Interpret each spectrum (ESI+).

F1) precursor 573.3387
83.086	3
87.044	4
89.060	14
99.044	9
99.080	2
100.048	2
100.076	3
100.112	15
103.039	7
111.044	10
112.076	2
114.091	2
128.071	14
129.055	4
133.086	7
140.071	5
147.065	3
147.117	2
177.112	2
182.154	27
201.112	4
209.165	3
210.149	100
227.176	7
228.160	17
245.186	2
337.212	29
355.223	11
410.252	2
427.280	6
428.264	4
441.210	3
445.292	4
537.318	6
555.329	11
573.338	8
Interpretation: Mass differences fit H2O to 555.329. Formula candidates: C28H49N2O10+ (100% of fragment height). The first would be C28H48N2O10 as [M+H]+. Assuming C28H49N2O10+: fragments: 555.329 C28H47N2O9+, 537.318 C28H45N2O8+, 428.264 C22H38NO7+, 427.280 C22H39N2O6+, 355.223 C18H31N2O5+, 337.212 C18H29N2O4+, 228.160 C12H22NO3+, 227.176 C12H23N2O2+, 210.149 C12H20NO2+, 182.154 C11H20NO+, 140.071 C7H10NO2+, 128.071 C6H10NO2+, 111.044 C6H7O2+, 103.039 C4H7O3+, 100.112 C6H14N+, 99.044 C5H7O2+, 89.060 C4H9O2+, 87.044 C4H7O2+. Eluted at 6.8 min.

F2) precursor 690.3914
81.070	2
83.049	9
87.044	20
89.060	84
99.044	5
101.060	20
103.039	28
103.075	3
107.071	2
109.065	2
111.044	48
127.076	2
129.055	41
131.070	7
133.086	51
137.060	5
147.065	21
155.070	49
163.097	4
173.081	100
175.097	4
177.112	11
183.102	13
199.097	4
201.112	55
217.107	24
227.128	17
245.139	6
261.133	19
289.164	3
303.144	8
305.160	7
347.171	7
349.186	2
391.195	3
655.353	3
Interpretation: Tentative composition C30H60NO16+. Estimated probability 0.57. Eluted at 6.4 min.
Ranked candidates for C30H56O16 [M+NH4]+: CC(=O)OCCOCCOCCOCCOCCOCCOCCOCCOCCOCCOCCOC(=O)CCCCC(=O)O, p=0.12; COC(=O)CCOCCOCCOCCOCCOCCOCCOCCOCCOCCOCCOC(=O)CCCCC(=O)O, p=0.08; not listed, p=0.80
Peak assignments: m/z 347.171 C16H27O8+; m/z 305.160 C14H25O7+; m/z 303.144 C14H23O7+; m/z 261.133 C12H21O6+; m/z 245.139 C12H21O5+; m/z 227.128 C12H19O4+; m/z 217.107 C10H17O5+; m/z 201.112 C10H17O4+; m/z 183.102 C10H15O3+; m/z 177.112 C8H17O4+; m/z 173.081 C8H13O4+; m/z 163.097 C7H15O4+; m/z 155.070 C8H11O3+; m/z 147.065 C6H11O4+; m/z 137.060 C8H9O2+; m/z 131.070 C6H11O3+; m/z 129.055 C6H9O3+; m/z 111.044 C6H7O2+; m/z 103.039 C4H7O3+; m/z 101.060 C5H9O2+; m/z 99.044 C5H7O2+; m/z 89.060 C4H9O2+; m/z 87.044 C4H7O2+; m/z 83.049 C5H7O+

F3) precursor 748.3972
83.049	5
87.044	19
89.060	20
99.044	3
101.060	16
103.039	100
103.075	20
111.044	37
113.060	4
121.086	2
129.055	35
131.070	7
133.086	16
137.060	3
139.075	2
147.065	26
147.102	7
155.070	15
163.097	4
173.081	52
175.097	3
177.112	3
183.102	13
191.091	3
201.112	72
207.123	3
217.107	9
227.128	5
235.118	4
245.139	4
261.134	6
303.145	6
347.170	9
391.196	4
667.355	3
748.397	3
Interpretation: Formula candidates: C32H62NO18+ (100% of fragment height). The first would be C32H58O18 as [M+NH4]+. Assuming C32H62NO18+: fragments: 347.170 C16H27O8+, 303.145 C14H23O7+, 261.134 C12H21O6+, 245.139 C12H21O5+, 235.118 C10H19O6+, 227.128 C12H19O4+, 217.107 C10H17O5+, 201.112 C10H17O4+, 183.102 C10H15O3+, 173.081 C8H13O4+, 155.070 C8H11O3+, 147.102 C7H15O3+, 147.065 C6H11O4+, 131.070 C6H11O3+, 129.055 C6H9O3+, 111.044 C6H7O2+, 103.075 C5H11O2+, 103.039 C4H7O3+, 101.060 C5H9O2+, 89.060 C4H9O2+, 87.044 C4H7O2+, 83.049 C5H7O+. Eluted at 6.6 min.

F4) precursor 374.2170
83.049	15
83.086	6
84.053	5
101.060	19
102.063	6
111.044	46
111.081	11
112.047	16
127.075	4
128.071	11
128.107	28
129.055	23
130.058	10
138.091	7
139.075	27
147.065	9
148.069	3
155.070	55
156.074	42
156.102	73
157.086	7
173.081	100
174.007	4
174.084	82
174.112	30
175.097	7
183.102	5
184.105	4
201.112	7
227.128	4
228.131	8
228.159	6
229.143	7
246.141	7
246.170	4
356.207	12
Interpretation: Tentative composition C18H32NO7+. Another ion of the same compound would help confirm this. Estimated probability 0.80. Eluted at 6.8 min.
Peak assignments: m/z 356.207 C18H30NO6+ loss of H2O; m/z 246.170 C12H24NO4+ loss of C6H8O3; m/z 229.143 C12H21O4+ loss of C6H11NO3; m/z 228.159 C12H22NO3+ loss of C6H10O4; m/z 201.112 C10H17O4+ loss of C8H15NO3; m/z 183.102 C10H15O3+ loss of C8H17NO4; m/z 175.097 C8H15O4+ loss of C10H17NO3; m/z 174.112 C8H16NO3+; m/z 173.081 C8H13O4+; m/z 157.086 C8H13O3+; m/z 156.102 C8H14NO2+; m/z 155.070 C8H11O3+; m/z 147.065 C6H11O4+; m/z 139.075 C8H11O2+; m/z 138.091 C8H12NO+; m/z 129.055 C6H9O3+; m/z 128.107 C7H14NO+; m/z 128.071 C6H10NO2+; m/z 127.075 C7H11O2+; m/z 111.081 C7H11O+; m/z 111.044 C6H7O2+; m/z 101.060 C5H9O2+; m/z 83.086 C6H11+; m/z 83.049 C5H7O+

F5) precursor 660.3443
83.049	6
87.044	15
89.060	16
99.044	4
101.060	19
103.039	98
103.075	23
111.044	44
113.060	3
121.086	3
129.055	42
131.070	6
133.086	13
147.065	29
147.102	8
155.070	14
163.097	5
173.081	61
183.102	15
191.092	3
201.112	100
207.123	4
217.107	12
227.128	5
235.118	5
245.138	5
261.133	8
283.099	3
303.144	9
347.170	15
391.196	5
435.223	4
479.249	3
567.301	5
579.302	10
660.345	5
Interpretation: Formula candidates: C28H54NO16+ (100% of fragment height). The first would be C28H50O16 as [M+NH4]+. Assuming C28H54NO16+: fragment formulas: 579.302 C27H47O13+, 567.301 C26H47O13+, 391.196 C18H31O9+, 347.170 C16H27O8+, 303.144 C14H23O7+, 261.133 C12H21O6+, 245.138 C12H21O5+, 235.118 C10H19O6+, 227.128 C12H19O4+, 217.107 C10H17O5+, 201.112 C10H17O4+, 183.102 C10H15O3+, 173.081 C8H13O4+, 163.097 C7H15O4+, 155.070 C8H11O3+, 147.102 C7H15O3+, 147.065 C6H11O4+, 131.070 C6H11O3+, 129.055 C6H9O3+, 111.044 C6H7O2+, 103.075 C5H11O2+, 103.039 C4H7O3+, 101.060 C5H9O2+, 89.060 C4H9O2+, 87.044 C4H7O2+, 83.049 C5H7O+. Eluted at 6.4 min.

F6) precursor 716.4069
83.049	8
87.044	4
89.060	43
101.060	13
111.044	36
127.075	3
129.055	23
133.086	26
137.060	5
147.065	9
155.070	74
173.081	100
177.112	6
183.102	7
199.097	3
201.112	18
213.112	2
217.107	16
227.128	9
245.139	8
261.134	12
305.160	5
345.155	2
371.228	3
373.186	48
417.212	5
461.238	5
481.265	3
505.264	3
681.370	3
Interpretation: Formula candidates: C32H62NO16+ (95% of fragment height). The first would be C32H58O16 as [M+NH4]+. Assuming C32H62NO16+: assigned ions: 373.186 C18H29O8+, 305.160 C14H25O7+, 261.134 C12H21O6+, 245.139 C12H21O5+, 227.128 C12H19O4+, 217.107 C10H17O5+, 201.112 C10H17O4+, 183.102 C10H15O3+, 177.112 C8H17O4+, 173.081 C8H13O4+, 155.070 C8H11O3+, 147.065 C6H11O4+, 137.060 C8H9O2+, 129.055 C6H9O3+, 111.044 C6H7O2+, 101.060 C5H9O2+, 89.060 C4H9O2+, 83.049 C5H7O+. Eluted at 7.4 min.

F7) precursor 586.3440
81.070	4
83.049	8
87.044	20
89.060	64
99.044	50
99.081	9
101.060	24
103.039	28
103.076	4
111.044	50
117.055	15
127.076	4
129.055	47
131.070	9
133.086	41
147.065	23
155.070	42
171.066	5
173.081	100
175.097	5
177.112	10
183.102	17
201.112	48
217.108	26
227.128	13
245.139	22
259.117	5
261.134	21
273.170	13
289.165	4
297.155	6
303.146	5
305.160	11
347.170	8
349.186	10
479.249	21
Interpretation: Tentative composition C26H52NO13+. Estimated probability 0.57. Eluted at 6.7 min.
Peak assignments: m/z 349.186 C16H29O8+; m/z 305.160 C14H25O7+; m/z 297.155 C12H25O8+; m/z 289.165 C14H25O6+; m/z 273.170 C14H25O5+; m/z 261.134 C12H21O6+; m/z 259.117 C12H19O6+; m/z 245.139 C12H21O5+; m/z 227.128 C12H19O4+; m/z 217.108 C10H17O5+; m/z 201.112 C10H17O4+; m/z 183.102 C10H15O3+; m/z 177.112 C8H17O4+; m/z 175.097 C8H15O4+; m/z 173.081 C8H13O4+; m/z 171.066 C8H11O4+; m/z 155.070 C8H11O3+; m/z 147.065 C6H11O4+; m/z 131.070 C6H11O3+; m/z 129.055 C6H9O3+; m/z 127.076 C7H11O2+; m/z 117.055 C5H9O3+; m/z 111.044 C6H7O2+; m/z 103.076 C5H11O2+; m/z 103.039 C4H7O3+; m/z 101.060 C5H9O2+; m/z 99.081 C6H11O+; m/z 99.044 C5H7O2+; m/z 89.060 C4H9O2+; m/z 87.044 C4H7O2+; m/z 83.049 C5H7O+

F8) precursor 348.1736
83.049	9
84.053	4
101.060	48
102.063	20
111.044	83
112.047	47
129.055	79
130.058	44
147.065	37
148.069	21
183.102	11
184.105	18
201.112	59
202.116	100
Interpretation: Likely formula C16H26O8 ([M+H]+, ion C16H27O8+). The selected precursor is its M+1 isotope peak. Estimated probability 0.77. Eluted at 6.7 min.

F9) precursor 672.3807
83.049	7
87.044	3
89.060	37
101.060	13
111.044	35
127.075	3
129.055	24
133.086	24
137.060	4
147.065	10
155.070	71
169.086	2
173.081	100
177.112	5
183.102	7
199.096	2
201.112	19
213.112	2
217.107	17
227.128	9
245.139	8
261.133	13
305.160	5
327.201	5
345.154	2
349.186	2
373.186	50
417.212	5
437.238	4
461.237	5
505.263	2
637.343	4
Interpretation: Formula candidates: C30H58NO15+ (89% of fragment height). The first would be C30H54O15 as [M+NH4]+. Assuming C30H58NO15+: fragments: 637.343 C30H53O14+, 437.238 C20H37O10+, 327.201 C14H31O8+, 305.160 C14H25O7+, 261.133 C12H21O6+, 245.139 C12H21O5+, 227.128 C12H19O4+, 217.107 C10H17O5+, 201.112 C10H17O4+, 183.102 C10H15O3+, 177.112 C8H17O4+, 173.081 C8H13O4+, 155.070 C8H11O3+, 147.065 C6H11O4+, 137.060 C8H9O2+, 129.055 C6H9O3+, 111.044 C6H7O2+, 101.060 C5H9O2+, 89.060 C4H9O2+, 83.049 C5H7O+. Eluted at 7.3 min.

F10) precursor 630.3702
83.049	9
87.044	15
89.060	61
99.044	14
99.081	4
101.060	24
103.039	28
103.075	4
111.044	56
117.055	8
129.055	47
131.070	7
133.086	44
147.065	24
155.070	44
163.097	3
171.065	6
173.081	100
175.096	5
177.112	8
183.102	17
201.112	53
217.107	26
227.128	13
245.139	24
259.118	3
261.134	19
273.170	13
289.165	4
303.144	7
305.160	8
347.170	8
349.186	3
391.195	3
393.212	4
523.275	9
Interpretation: Tentative composition C28H56NO14+. Estimated probability 0.57. Eluted at 6.8 min.
Peak assignments: m/z 393.212 C18H33O9+; m/z 305.160 C14H25O7+; m/z 303.144 C14H23O7+; m/z 289.165 C14H25O6+; m/z 273.170 C14H25O5+; m/z 261.134 C12H21O6+; m/z 245.139 C12H21O5+; m/z 227.128 C12H19O4+; m/z 217.107 C10H17O5+; m/z 201.112 C10H17O4+; m/z 183.102 C10H15O3+; m/z 177.112 C8H17O4+; m/z 175.096 C8H15O4+; m/z 173.081 C8H13O4+; m/z 171.065 C8H11O4+; m/z 155.070 C8H11O3+; m/z 147.065 C6H11O4+; m/z 131.070 C6H11O3+; m/z 129.055 C6H9O3+; m/z 117.055 C5H9O3+; m/z 111.044 C6H7O2+; m/z 103.039 C4H7O3+; m/z 101.060 C5H9O2+; m/z 99.044 C5H7O2+; m/z 89.060 C4H9O2+; m/z 87.044 C4H7O2+; m/z 83.049 C5H7O+

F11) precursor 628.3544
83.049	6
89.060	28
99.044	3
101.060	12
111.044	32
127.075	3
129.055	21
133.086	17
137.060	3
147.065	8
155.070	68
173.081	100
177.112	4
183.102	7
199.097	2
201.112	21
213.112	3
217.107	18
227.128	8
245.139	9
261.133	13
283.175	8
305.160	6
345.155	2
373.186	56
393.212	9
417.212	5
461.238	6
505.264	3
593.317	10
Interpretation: Tentative composition C28H54NO14+. Another ion of the same compound would help confirm this. Estimated probability 0.76. Eluted at 7.3 min.
Peak assignments: m/z 593.317 C28H49O13+ loss of H2O + NH3; m/z 393.212 C18H33O9+; m/z 305.160 C14H25O7+; m/z 283.175 C12H27O7+; m/z 261.133 C12H21O6+; m/z 245.139 C12H21O5+; m/z 227.128 C12H19O4+; m/z 217.107 C10H17O5+; m/z 201.112 C10H17O4+; m/z 183.102 C10H15O3+; m/z 173.081 C8H13O4+; m/z 155.070 C8H11O3+; m/z 147.065 C6H11O4+; m/z 129.055 C6H9O3+; m/z 111.044 C6H7O2+; m/z 101.060 C5H9O2+; m/z 89.060 C4H9O2+; m/z 83.049 C5H7O+

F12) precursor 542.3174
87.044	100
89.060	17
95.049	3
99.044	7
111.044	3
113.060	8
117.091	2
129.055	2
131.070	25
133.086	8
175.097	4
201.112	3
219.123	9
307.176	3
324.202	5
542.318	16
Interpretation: Tentative composition C24H48NO12+. Estimated probability 0.82. Eluted at 6.5 min.
Peak assignments: m/z 542.318 C24H48NO12+ precursor; m/z 324.202 C14H30NO7+; m/z 219.123 C10H19O5+; m/z 175.097 C8H15O4+; m/z 131.070 C6H11O3+; m/z 113.060 C6H9O2+; m/z 99.044 C5H7O2+; m/z 89.060 C4H9O2+; m/z 87.044 C4H7O2+

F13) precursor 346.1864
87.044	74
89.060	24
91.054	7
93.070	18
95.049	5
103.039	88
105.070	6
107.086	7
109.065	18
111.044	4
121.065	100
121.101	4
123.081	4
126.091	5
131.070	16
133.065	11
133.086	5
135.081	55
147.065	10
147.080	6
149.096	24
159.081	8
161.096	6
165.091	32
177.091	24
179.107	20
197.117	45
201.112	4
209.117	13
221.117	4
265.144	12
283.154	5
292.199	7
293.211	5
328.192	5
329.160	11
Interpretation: [M+NH4]+ of C16H24O7; a weak lead is O=C(O)COCCOCCOCCOCCOc1ccccc1 or something close to it. Estimated probability 0.50. Eluted at 6.8 min.
Ranked candidates for C16H24O7 [M+NH4]+: O=C(O)COCCOCCOCCOCCOc1ccccc1, p=0.22; not listed, p=0.78
Peak assignments: m/z 329.160 C16H25O7+ loss of NH3; m/z 283.154 C15H23O5+ loss of CH5NO2; m/z 265.144 C15H21O4+ loss of CH7NO3; m/z 209.117 C12H17O3+ loss of C4H11NO4; m/z 201.112 C10H17O4+ loss of C6H11NO3; m/z 197.117 C11H17O3+ loss of C5H11NO4; m/z 179.107 C11H15O2+ loss of C5H13NO5; m/z 177.091 C11H13O2+ loss of C5H15NO5; m/z 165.091 C10H13O2+ loss of C6H15NO5; m/z 161.096 C11H13O+ loss of C5H15NO6; m/z 159.081 C11H11O+ loss of C5H17NO6; m/z 149.096 C10H13O+ loss of C6H15NO6; m/z 147.080 C10H11O+ loss of C6H17NO6; m/z 147.065 C6H11O4+ loss of C10H17NO3; m/z 135.081 C9H11O+; m/z 133.065 C9H9O+; m/z 131.070 C6H11O3+; m/z 121.101 C9H13+; m/z 121.065 C8H9O+; m/z 109.065 C7H9O+; m/z 107.086 C8H11+; m/z 105.070 C8H9+; m/z 103.039 C4H7O3+; m/z 95.049 C6H7O+; m/z 93.070 C7H9+; m/z 91.054 C7H7+; m/z 89.060 C4H9O2+; m/z 87.044 C4H7O2+

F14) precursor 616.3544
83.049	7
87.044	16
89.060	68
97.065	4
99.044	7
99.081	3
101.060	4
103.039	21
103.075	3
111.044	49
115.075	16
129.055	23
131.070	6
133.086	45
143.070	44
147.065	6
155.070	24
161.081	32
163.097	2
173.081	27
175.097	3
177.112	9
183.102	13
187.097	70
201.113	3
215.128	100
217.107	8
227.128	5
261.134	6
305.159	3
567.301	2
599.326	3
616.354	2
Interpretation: Tentative composition C27H54NO14+. Estimated probability 0.54. Eluted at 7.3 min.
Peak assignments: m/z 616.354 C27H54NO14+ precursor; m/z 261.134 C12H21O6+; m/z 227.128 C12H19O4+; m/z 217.107 C10H17O5+; m/z 215.128 C11H19O4+; m/z 187.097 C9H15O4+; m/z 183.102 C10H15O3+; m/z 177.112 C8H17O4+; m/z 173.081 C8H13O4+; m/z 161.081 C7H13O4+; m/z 155.070 C8H11O3+; m/z 147.065 C6H11O4+; m/z 143.070 C7H11O3+; m/z 131.070 C6H11O3+; m/z 129.055 C6H9O3+; m/z 115.075 C6H11O2+; m/z 111.044 C6H7O2+; m/z 103.039 C4H7O3+; m/z 99.044 C5H7O2+; m/z 97.065 C6H9O+; m/z 89.060 C4H9O2+; m/z 87.044 C4H7O2+; m/z 83.049 C5H7O+

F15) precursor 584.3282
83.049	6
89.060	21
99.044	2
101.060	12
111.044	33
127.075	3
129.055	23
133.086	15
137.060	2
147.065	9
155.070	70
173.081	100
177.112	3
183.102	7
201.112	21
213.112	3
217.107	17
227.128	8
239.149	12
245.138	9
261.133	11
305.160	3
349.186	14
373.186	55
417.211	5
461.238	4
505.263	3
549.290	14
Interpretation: Tentative composition C26H50NO13+. Another ion of the same compound would help confirm this. Estimated probability 0.68. Eluted at 7.2 min.
Peak assignments: m/z 549.290 C26H45O12+ loss of H2O + NH3; m/z 349.186 C16H29O8+; m/z 261.133 C12H21O6+; m/z 245.138 C12H21O5+; m/z 239.149 C10H23O6+; m/z 227.128 C12H19O4+; m/z 217.107 C10H17O5+; m/z 201.112 C10H17O4+; m/z 183.102 C10H15O3+; m/z 173.081 C8H13O4+; m/z 155.070 C8H11O3+; m/z 147.065 C6H11O4+; m/z 129.055 C6H9O3+; m/z 111.044 C6H7O2+; m/z 101.060 C5H9O2+; m/z 89.060 C4H9O2+; m/z 83.049 C5H7O+

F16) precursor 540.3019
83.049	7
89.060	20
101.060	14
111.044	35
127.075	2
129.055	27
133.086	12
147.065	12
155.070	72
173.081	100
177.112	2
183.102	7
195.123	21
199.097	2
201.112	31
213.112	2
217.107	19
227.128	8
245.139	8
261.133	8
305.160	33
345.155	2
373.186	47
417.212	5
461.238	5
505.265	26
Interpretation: Likely formula C24H42O12 ([M+NH4]+, ion C24H46NO12+). Class: Carboxylic acids and derivatives. Estimated probability 0.92. Eluted at 7.1 min.
Ranked candidates for C24H42O12 [M+NH4]+: O=C(CCCCC(=O)OCCOCCO)OCCCCOC(=O)CCCCC(=O)OCCOCCO (in silico), p=0.10; not listed, p=0.90
Peak assignments: m/z 505.265 C24H41O11+ loss of H2O + NH3; m/z 461.238 C22H37O10+ loss of C2H9NO2; m/z 305.160 C14H25O7+; m/z 261.133 C12H21O6+; m/z 245.139 C12H21O5+; m/z 227.128 C12H19O4+; m/z 217.107 C10H17O5+; m/z 201.112 C10H17O4+; m/z 195.123 C8H19O5+; m/z 183.102 C10H15O3+; m/z 173.081 C8H13O4+; m/z 155.070 C8H11O3+; m/z 147.065 C6H11O4+; m/z 129.055 C6H9O3+; m/z 111.044 C6H7O2+; m/z 101.060 C5H9O2+; m/z 89.060 C4H9O2+; m/z 83.049 C5H7O+

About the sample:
Source given for the study: environmental samples
Instrument: Q Exactive
Preparation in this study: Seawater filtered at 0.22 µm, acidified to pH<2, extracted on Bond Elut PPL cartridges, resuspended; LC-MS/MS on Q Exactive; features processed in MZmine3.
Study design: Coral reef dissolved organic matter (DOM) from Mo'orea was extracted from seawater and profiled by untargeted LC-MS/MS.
Method: Q Exactive LC-MS/MS, PPL extract
Setting: coral reef, Mo'orea
Material: seawater DOM (PPL extract)
Study: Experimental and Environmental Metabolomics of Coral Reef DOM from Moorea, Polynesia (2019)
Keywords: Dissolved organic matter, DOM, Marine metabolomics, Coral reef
